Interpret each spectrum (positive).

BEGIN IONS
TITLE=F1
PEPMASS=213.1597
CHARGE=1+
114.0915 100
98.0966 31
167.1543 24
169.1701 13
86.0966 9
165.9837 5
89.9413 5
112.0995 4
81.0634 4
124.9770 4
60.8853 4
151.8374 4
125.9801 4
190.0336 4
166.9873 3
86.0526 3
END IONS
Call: Neutral losses: CO2 to 169.1701, CH2O2 to 167.1543. Ranked ion formulas (unconfirmed): C11H21N2O2+ 0.54. Assuming C11H21N2O2+: main product ions: 169.1701 C10H21N2+, 167.1543 C10H19N2+, 114.0915 C6H12NO+, 98.0966 C6H12N+, 86.0966 C5H12N+. Elutes at 9.0 min.

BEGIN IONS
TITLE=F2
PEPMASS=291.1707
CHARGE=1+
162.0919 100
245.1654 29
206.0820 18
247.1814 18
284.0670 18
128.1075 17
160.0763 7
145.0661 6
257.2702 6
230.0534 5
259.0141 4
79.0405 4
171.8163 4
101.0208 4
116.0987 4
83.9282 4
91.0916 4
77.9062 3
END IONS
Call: Neutral losses: CO2 to 247.1814, CH2O2 to 245.1654. Ranked ion formulas (unconfirmed): C16H23N2O3+ 0.87. If right, neutral C16H22N2O3, [M+H]+. Assuming C16H23N2O3+: fragments: 247.1814 C15H23N2O+, 245.1654 C15H21N2O+, 206.0820 C11H12NO3+, 162.0919 C10H12NO+, 160.0763 C10H10NO+, 128.1075 C7H14NO+. Elutes at 9.9 min.

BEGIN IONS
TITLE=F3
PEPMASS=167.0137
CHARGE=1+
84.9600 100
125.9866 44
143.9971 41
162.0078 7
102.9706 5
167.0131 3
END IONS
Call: Likely inorganic or metal-containing ion. Elutes at 9.4 min.

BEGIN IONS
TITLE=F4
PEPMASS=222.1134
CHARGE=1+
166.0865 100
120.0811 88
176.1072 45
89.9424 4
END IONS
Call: [M+H]+ of C12H15NO3, probably 3-phenyl-2-(propanoylamino)propanoic acid, CCC(=O)NC(Cc1ccccc1)C(=O)O. Likely class: Carboxylic acids and derivatives. Elutes at 9.2 min.
Chance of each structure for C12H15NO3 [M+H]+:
0.73 3-phenyl-2-(propanoylamino)propanoic acid, CCC(=O)NC(Cc1ccccc1)C(=O)O
0.27 other
Assigned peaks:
m/z 120.0811 C8H10N+ phenylalanine immonium
m/z 166.0865 C9H12NO2+ (*NC(Cc1ccccc1)C(=O)O)
m/z 176.1072 C11H14NO+

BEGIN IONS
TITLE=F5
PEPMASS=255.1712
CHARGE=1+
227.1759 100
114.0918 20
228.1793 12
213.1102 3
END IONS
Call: Likely formula C13H22N2O3 ([M+H]+, ion C13H23N2O3+). Elutes at 11.7 min.
Assigned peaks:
m/z 114.0918 C6H12NO+
m/z 227.1759 C12H23N2O2+

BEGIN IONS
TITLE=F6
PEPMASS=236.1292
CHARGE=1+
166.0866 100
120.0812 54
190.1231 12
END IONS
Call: Tentatively Phe-C4:0, CCCC(=O)NC(Cc1ccccc1)C(=O)O (C13H17NO3, [M+H]+). Likely class: Carboxylic acids and derivatives. Elutes at 11.0 min.
Chance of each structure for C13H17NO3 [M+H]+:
0.53 Phe-C4:0, CCCC(=O)NC(Cc1ccccc1)C(=O)O
0.18 2-(2-methylpropanoylamino)-3-phenylpropanoic acid, CC(C)C(=O)NC(Cc1ccccc1)C(=O)O
0.29 other
Assigned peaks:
m/z 120.0812 C8H10N+
m/z 166.0866 C9H12NO2+
m/z 190.1231 C12H16NO+

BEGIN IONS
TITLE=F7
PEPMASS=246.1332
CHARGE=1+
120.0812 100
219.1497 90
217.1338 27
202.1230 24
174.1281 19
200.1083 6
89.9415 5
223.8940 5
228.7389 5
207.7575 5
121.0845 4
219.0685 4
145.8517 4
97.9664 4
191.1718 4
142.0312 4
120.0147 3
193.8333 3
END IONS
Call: Likely cyclo(L-Phe-D-Pro), O=C1NC(Cc2ccccc2)C(=O)N2CCCC12 or a close isomer (C14H16N2O2, [M+H]+). The selected precursor is its M+1 isotope peak. Elutes at 9.5 min.

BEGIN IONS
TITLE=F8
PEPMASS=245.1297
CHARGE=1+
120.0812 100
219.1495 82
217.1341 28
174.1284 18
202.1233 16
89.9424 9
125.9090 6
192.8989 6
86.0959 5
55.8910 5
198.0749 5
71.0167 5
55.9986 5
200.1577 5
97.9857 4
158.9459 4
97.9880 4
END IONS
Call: Best ion formula, uncertain: C14H17N2O2+. Elutes at 9.7 min.
Chance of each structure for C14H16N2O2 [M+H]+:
0.10 cyclo(L-Phe-D-Pro), O=C1NC(Cc2ccccc2)C(=O)N2CCCC12
0.90 other
Assigned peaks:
m/z 86.0959 C5H12N+
m/z 120.0812 C8H10N+
m/z 174.1284 C12H16N+
m/z 202.1233 C13H16NO+
m/z 217.1341 C13H17N2O+

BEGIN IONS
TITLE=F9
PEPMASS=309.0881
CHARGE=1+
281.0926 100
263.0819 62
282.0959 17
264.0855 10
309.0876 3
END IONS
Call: [M+H]+ of C17H12N2O4, probably Flazin, O=C(O)c1cc2c([nH]c3ccccc32)c(-c2ccc(CO)o2)n1. Elutes at 11.2 min.
Chance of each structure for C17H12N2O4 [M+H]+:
0.76 Flazin, O=C(O)c1cc2c([nH]c3ccccc32)c(-c2ccc(CO)o2)n1
0.24 other
Assigned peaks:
m/z 263.0819 C16H11N2O2+
m/z 281.0926 C16H13N2O3+
m/z 309.0876 C17H13N2O4+ (precursor)

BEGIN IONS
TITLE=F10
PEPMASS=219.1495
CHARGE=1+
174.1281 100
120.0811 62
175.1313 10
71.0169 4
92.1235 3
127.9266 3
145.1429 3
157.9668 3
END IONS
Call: Likely formula C13H18N2O ([M+H]+, ion C13H19N2O+). Elutes at 9.3 min.
Assigned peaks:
m/z 120.0811 C8H10N+
m/z 174.1281 C12H16N+

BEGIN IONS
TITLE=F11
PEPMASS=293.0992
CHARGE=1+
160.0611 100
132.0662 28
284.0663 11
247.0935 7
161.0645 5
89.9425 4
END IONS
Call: Best ion formula, uncertain: C10H17N2O8+. The call may need more than this one scan. Elutes at 10.4 min.
Chance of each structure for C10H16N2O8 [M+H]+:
0.48 EDTA, O=C(O)CN(CCN(CC(=O)O)CC(=O)O)CC(=O)O
0.52 other
Assigned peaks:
m/z 132.0662 C5H10NO3+
m/z 160.0611 C6H10NO4+
m/z 247.0935 C9H15N2O6+

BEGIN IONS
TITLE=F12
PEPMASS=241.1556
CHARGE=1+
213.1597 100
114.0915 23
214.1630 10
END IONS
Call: Best ion formula, uncertain: C12H21N2O3+. Likely class: Carboxylic acids and derivatives. Elutes at 9.0 min.
Assigned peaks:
m/z 114.0915 C6H12NO+
m/z 213.1597 C11H21N2O2+

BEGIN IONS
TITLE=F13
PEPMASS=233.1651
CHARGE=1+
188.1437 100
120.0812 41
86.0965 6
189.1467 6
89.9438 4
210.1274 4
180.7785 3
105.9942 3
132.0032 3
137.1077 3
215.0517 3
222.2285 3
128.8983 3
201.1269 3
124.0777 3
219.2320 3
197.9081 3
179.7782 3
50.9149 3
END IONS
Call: Best ion formula, uncertain: C14H21N2O+. The call may need more than this one scan. Elutes at 10.9 min.
Assigned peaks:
m/z 86.0965 C5H12N+
m/z 120.0812 C8H10N+
m/z 188.1437 C13H18N+

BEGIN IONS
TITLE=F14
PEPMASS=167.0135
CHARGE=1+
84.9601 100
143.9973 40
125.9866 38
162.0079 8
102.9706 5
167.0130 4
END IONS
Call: Likely inorganic or metal-containing ion. Elutes at 10.0 min.

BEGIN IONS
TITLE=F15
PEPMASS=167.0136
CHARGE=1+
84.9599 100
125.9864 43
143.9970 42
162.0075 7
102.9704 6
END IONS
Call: Likely inorganic or metal-containing ion. Elutes at 10.5 min.

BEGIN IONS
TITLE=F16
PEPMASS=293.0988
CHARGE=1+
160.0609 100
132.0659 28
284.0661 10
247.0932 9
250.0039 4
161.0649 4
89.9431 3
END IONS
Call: Best ion formula, uncertain: C10H17N2O8+. The call may need more than this one scan. Elutes at 11.0 min.
Chance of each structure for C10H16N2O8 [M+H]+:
0.42 EDTA, O=C(O)CN(CCN(CC(=O)O)CC(=O)O)CC(=O)O
0.58 other
Assigned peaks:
m/z 132.0659 C5H10NO3+
m/z 160.0609 C6H10NO4+
m/z 247.0932 C9H15N2O6+

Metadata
Study organism: Actinobacteria
Preparation in this study: Bacterial isolates cultured, extracted, and analysed by LC-MS on a Thermo Exactive mass spectrometer with Dionex UltiMate 3000 U-HPLC.
Study: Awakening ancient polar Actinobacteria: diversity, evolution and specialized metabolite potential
